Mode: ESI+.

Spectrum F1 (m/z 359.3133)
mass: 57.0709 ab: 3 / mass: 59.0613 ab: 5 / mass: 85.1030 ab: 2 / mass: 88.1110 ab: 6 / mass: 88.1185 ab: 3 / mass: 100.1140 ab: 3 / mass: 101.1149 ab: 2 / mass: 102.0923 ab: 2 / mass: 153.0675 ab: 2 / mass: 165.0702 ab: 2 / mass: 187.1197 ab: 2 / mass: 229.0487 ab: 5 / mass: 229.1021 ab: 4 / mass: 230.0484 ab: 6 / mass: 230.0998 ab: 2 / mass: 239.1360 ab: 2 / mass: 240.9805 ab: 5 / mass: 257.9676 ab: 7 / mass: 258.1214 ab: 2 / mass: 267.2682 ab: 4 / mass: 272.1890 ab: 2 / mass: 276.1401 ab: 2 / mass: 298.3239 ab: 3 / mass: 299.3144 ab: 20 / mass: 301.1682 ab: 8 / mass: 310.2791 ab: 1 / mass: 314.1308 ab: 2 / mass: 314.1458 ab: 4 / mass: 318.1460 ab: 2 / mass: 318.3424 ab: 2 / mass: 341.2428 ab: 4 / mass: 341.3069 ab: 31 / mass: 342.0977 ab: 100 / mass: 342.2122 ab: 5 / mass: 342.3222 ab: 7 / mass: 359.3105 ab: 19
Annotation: The ion is C21H43O4+. A better scan would help confirm this. Retention 3.7 min.

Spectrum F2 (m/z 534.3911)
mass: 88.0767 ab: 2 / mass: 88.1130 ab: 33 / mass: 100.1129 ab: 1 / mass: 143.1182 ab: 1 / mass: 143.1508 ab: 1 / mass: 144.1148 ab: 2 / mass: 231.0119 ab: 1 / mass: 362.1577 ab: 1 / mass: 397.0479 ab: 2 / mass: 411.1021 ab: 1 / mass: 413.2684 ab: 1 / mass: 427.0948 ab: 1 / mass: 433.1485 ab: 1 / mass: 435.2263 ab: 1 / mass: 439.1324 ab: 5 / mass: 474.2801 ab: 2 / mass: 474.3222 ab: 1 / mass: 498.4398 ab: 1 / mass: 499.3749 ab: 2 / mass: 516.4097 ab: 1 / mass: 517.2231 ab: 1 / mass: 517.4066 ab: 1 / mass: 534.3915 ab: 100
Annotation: By mass alone: 88.1130 C5H14N+, 88.0767 C4H10NO+. No confident formula. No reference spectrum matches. Retention 3.7 min.

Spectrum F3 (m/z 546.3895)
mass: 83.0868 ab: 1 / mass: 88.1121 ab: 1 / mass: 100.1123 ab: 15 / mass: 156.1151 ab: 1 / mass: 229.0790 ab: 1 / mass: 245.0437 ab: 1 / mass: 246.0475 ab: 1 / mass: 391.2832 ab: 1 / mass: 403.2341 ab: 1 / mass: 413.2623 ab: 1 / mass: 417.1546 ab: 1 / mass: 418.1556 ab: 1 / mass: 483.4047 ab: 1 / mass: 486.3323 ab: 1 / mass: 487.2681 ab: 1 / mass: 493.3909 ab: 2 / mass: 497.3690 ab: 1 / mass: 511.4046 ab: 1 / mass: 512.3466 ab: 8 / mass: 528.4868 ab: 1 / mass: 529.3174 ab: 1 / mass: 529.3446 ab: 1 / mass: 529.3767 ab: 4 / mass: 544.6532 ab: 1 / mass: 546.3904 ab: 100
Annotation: Candidate ion formulas, none certain: C27H58NNaO6P+ (score 0.67, explains 51%). The first would be C27H58NO6P as [M+Na]+. If C27H58NNaO6P+: assigned ions: 486.3323 C24H50NNaO5P+, 100.1123 C6H14N+, 88.1121 C5H14N+. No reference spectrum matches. Retention 3.7 min.

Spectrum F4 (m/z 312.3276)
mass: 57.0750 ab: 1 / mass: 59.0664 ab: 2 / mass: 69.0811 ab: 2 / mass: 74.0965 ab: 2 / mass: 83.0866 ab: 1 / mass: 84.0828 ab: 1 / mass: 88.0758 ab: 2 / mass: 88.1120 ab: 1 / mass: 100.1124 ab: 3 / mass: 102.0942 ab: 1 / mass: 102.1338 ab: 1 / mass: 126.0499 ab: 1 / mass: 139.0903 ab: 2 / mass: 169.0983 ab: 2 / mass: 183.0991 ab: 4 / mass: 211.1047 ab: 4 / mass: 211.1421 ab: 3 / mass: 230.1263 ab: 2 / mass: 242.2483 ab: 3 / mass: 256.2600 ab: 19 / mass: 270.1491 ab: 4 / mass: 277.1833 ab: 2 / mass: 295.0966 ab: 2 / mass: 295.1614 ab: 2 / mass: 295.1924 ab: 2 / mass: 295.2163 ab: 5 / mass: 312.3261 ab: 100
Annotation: The ion is C20H42NO+. A better scan would help confirm this. Retention 3.7 min.

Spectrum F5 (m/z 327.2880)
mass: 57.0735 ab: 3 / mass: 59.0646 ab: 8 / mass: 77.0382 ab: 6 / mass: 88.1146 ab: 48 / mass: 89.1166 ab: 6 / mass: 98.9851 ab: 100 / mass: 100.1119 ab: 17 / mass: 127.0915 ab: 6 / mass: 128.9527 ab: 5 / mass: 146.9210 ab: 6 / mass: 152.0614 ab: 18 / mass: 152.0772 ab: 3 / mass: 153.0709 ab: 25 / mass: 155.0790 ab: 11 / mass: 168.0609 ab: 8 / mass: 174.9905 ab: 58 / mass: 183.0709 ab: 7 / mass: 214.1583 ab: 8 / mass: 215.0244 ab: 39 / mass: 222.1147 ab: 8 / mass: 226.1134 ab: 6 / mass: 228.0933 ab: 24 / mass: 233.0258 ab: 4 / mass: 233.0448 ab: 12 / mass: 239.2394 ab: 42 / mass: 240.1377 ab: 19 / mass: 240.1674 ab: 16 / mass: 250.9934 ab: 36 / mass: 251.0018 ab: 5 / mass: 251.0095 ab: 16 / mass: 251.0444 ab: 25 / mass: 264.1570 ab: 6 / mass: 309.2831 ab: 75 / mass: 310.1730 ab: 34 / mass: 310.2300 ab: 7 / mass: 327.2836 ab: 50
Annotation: By mass alone: 100.1119 C6H14N+, 77.0382 C6H5+. No confident formula. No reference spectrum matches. Retention 3.7 min.

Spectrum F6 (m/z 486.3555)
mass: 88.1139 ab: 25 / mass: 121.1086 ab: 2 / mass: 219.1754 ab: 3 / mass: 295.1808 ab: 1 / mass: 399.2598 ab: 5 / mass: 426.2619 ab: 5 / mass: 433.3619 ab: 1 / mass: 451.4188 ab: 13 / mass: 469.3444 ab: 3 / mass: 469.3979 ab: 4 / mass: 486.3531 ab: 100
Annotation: Ion formula probably C28H49NNaO4+. Another ion of the same compound would help confirm this. Retention 3.7 min.

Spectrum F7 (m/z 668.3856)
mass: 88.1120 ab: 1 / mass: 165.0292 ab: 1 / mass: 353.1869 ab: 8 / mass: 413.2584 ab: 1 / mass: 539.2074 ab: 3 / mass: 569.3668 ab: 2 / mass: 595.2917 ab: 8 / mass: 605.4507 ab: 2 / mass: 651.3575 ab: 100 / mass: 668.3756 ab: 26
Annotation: No confident formula. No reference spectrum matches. Retention 3.7 min.

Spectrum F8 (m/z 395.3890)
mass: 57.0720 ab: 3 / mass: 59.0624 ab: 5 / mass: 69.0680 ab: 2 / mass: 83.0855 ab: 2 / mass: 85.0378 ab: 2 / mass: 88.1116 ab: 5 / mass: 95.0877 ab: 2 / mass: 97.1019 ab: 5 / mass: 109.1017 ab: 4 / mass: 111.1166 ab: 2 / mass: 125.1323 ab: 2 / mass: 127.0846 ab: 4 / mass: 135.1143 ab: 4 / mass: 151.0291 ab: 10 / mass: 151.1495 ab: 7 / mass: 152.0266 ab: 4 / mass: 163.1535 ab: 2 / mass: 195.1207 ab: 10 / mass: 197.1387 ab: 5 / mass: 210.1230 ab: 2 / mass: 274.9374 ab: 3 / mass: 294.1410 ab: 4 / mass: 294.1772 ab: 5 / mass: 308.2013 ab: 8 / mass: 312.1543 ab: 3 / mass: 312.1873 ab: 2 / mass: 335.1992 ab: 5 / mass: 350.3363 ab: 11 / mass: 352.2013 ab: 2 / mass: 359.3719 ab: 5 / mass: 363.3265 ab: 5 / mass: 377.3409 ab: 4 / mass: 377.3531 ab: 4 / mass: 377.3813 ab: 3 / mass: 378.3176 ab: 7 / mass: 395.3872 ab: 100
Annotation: Ion formula probably C26H51O2+. A better scan would help confirm this. Retention 3.7 min.

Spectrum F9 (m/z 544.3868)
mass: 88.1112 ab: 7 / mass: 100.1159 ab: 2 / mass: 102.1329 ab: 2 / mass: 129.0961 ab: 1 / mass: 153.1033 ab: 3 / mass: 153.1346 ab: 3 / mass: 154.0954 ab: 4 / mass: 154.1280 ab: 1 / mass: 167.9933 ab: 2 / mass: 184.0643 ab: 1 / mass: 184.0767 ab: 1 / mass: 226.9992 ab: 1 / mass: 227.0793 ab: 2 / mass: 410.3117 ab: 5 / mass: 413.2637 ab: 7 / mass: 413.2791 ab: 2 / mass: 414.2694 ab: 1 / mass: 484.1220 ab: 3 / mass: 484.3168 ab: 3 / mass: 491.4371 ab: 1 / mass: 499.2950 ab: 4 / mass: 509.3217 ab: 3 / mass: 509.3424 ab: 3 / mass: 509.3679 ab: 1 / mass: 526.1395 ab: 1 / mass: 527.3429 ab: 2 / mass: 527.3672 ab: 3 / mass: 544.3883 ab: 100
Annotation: By mass alone: 153.1033 C8H13N2O+, 88.1112 C5H14N+. No confident formula. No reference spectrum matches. Retention 3.8 min.

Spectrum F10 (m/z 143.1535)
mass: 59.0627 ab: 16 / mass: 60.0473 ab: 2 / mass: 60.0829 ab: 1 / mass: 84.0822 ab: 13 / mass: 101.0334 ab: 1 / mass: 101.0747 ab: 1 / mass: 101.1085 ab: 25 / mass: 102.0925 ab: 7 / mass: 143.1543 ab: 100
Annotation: Ion formula probably C8H19N2+. The call may need more than this one scan. Retention 3.8 min.

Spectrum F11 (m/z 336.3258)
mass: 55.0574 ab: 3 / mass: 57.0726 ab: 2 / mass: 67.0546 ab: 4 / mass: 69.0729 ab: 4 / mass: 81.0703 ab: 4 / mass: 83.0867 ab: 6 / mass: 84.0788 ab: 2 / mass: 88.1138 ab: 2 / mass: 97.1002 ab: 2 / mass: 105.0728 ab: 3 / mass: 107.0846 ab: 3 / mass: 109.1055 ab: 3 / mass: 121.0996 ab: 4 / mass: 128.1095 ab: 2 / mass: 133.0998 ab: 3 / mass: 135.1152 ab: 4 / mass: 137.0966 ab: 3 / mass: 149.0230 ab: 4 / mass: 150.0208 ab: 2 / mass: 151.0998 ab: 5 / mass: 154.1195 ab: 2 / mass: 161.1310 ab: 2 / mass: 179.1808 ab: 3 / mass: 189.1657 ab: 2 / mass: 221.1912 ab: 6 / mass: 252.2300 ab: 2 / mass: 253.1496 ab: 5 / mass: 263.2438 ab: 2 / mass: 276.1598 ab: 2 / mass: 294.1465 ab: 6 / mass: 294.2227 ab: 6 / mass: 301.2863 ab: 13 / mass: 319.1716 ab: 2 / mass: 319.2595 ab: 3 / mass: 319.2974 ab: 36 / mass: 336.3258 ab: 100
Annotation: The ion is C22H42NO+. A better scan would help confirm this. Retention 3.8 min.

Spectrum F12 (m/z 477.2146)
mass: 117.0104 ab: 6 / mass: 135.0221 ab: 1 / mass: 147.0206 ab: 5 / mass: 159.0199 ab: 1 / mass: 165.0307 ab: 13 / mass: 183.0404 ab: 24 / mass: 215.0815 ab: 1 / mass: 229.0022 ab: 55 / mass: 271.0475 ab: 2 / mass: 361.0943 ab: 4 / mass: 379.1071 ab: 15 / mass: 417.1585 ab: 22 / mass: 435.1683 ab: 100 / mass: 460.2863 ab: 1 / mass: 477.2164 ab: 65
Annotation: Ion formula probably C22H39O7P2+. Likely class: Benzene and substituted derivatives. Retention 3.9 min.
Peaks: 477.2164 precursor | 435.1683 C19H33O7P2+ (loss of C3H6) | 417.1585 C19H31O6P2+ (loss of C3H8O) | 379.1071 C15H25O7P2+ (loss of C7H14) | 229.0022 C5H11O6P2+ | 165.0307 C5H10O4P+ | 147.0206 C5H8O3P+

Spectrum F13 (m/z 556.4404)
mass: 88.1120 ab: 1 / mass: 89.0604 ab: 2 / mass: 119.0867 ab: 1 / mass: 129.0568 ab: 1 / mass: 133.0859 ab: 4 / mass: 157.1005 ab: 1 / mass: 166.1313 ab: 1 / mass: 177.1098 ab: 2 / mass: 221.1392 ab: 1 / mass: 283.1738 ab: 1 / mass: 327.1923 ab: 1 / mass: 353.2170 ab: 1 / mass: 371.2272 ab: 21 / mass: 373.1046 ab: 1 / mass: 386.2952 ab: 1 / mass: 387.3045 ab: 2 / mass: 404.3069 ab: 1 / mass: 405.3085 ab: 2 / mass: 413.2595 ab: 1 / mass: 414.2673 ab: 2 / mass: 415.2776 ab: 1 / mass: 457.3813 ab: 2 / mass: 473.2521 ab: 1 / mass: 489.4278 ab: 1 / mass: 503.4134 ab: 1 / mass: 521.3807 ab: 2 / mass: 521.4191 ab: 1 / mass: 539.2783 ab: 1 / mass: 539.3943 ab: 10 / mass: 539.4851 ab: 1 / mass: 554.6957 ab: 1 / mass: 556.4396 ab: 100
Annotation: C28H62NO9+; most likely C28H58O9 as [M+NH4]+. No structure assigned. Retention 4.0 min.
Candidates for C28H58O9 [M+NH4]+, with the chance of each: 0.47 Octaethylene glycol monododecyl ether, CCCCCCCCCCCCOCCOCCOCCOCCOCCOCCOCCOCCO | 0.05 CCCCCCOCCOCCOCCOCCOCCOCCOCCOCCOCCCCCC | 0.48 something else
Peaks: 556.4396 precursor | 371.2272 C16H35O9+ | 221.1392 C10H21O5+ | 133.0859 C6H13O3+ | 89.0604 C4H9O2+

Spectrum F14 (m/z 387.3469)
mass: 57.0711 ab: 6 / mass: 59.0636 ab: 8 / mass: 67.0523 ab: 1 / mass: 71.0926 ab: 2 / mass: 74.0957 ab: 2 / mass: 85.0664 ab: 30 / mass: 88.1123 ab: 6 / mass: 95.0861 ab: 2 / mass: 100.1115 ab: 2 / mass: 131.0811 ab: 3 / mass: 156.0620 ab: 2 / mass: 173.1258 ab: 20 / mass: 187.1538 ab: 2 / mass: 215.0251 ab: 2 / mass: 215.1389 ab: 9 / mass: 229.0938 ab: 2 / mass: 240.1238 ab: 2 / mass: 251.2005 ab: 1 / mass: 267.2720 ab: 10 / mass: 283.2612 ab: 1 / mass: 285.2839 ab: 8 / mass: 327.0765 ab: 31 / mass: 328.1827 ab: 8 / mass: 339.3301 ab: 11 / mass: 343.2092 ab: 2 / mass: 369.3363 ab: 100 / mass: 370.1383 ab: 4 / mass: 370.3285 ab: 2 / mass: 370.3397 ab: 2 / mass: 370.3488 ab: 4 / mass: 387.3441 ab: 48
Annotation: The ion is C23H47O4+. A better scan would help confirm this. Retention 4.0 min.

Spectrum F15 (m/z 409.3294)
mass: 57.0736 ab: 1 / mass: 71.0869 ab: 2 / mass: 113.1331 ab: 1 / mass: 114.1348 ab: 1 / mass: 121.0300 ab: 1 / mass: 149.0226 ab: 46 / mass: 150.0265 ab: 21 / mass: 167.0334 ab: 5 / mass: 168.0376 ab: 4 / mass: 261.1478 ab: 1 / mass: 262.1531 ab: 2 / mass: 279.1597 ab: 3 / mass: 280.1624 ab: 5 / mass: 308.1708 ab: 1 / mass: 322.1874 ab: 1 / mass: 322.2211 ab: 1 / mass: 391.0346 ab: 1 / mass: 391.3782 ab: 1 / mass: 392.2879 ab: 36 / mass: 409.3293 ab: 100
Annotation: The ion is C23H46NaO4+. Another ion of the same compound would help confirm this. Retention 4.0 min.

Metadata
Organism or sample type: Homo sapiens
Sample: method: reversed-phase LC-MS, positive mode, QTOF; clinical group: healthy control; treatment: rest; material: plasma
Title: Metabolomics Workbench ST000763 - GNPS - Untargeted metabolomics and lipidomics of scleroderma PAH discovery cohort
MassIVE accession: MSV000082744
